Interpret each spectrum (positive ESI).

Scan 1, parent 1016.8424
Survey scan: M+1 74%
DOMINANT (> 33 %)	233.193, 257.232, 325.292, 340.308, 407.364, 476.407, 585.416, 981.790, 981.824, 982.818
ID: Not annotated. Elutes at 8.2 min. CE 20.

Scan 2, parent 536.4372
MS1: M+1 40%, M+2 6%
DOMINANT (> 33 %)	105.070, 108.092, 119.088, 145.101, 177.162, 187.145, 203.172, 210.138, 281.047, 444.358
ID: Fragments with one fitting formula: 145.101 C11H13+, 105.070 C8H9+. Elutes at 8.2 min. CE 20.

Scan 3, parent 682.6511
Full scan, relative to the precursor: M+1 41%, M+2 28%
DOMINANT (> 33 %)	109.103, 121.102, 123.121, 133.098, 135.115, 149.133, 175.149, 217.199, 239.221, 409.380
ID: Tentative composition C46H84NO2+. This scan alone may not settle the call. Some main peaks are unassigned, so the spectrum may be mixed. Elutes at 8.2 min. CE 20.

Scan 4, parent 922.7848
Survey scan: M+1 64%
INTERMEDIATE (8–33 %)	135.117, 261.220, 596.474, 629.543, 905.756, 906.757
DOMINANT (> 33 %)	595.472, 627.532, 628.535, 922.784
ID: Ion formula C59H104NO6+; adduct and structure open. This scan alone may not settle the call. Elutes at 8.2 min. CE 20.

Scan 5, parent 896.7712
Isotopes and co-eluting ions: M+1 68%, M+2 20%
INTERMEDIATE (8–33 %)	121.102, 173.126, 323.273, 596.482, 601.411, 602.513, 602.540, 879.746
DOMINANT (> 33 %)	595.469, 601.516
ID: Ion formula C57H102NO6+; adduct and structure open. This scan alone may not settle the call. Elutes at 8.2 min. CE 20.

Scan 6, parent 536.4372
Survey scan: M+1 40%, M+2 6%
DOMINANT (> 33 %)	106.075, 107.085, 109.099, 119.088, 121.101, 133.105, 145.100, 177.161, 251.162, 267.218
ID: Unknown. Elutes at 8.2 min. CE 20.

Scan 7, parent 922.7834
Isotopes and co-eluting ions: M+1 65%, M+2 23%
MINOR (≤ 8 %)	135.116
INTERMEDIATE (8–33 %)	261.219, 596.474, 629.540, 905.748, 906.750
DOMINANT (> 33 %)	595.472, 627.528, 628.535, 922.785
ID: Ion formula C59H104NO6+; adduct and structure open. Elutes at 8.2 min. CE 20.

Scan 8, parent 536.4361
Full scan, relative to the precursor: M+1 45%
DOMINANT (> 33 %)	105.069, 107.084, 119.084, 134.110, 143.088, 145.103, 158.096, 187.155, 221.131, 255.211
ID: Fragments with one fitting formula: 158.096 C11H12N+. Elutes at 8.2 min. CE 20.

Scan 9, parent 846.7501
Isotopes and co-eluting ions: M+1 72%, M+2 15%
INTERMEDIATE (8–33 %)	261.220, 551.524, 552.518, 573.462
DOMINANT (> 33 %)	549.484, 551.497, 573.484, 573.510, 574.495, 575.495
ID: Ion formula C53H100NO6+; adduct and structure open. This scan alone may not settle the call. Elutes at 8.2 min. CE 20.

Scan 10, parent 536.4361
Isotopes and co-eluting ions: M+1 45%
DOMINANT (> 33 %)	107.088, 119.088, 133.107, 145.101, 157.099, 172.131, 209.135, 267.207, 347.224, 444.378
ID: Fragments with one fitting formula: 145.101 C11H13+. Elutes at 8.3 min. CE 20.

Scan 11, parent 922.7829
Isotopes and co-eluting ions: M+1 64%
MINOR (≤ 8 %)	905.770, 907.762
INTERMEDIATE (8–33 %)	261.219, 596.468 [C38H62NO4+], 596.495, 629.542 [C40H71NO4+•], 905.735
DOMINANT (> 33 %)	595.480 [C35H65NO6+•], 627.533 [C41H71O4+], 628.543 [C41H72O4+•]
ID: Ion formula C59H104NO6+; adduct and structure open. Likely class: Glycerolipids. This scan alone may not settle the call. Confidence 0.98. Elutes at 8.3 min. CE 20.

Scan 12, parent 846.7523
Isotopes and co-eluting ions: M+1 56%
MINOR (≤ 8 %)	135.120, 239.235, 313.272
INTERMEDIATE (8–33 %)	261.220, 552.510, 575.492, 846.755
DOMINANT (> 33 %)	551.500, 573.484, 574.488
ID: Ion formula C53H100NO6+; adduct and structure open. This scan alone may not settle the call. Elutes at 8.3 min. CE 20.

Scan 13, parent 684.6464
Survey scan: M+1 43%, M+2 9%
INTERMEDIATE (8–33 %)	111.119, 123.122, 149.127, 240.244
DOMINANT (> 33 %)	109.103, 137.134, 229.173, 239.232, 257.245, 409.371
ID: Tentative composition C42H86NO5+. Some main peaks are unassigned, so the spectrum may be mixed. Elutes at 8.3 min. CE 20.

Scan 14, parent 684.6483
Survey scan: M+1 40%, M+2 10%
INTERMEDIATE (8–33 %)	107.092, 125.131, 135.118, 179.182
DOMINANT (> 33 %)	109.101 [C8H13+], 111.114, 123.119, 229.219, 239.237 [C16H31O+], 257.250 [C16H33O2+]
ID: Tentative composition C42H86NO5+. Confidence 0.77. Elutes at 8.3 min. CE 20.

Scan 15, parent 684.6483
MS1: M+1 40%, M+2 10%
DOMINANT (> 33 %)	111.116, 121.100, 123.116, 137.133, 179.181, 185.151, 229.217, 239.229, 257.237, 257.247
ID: Tentative composition C42H86NO5+. Elutes at 8.3 min. CE 20.

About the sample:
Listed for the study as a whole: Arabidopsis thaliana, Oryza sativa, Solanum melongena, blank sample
Acquired on: Waters XEVO-G2QTOF
Data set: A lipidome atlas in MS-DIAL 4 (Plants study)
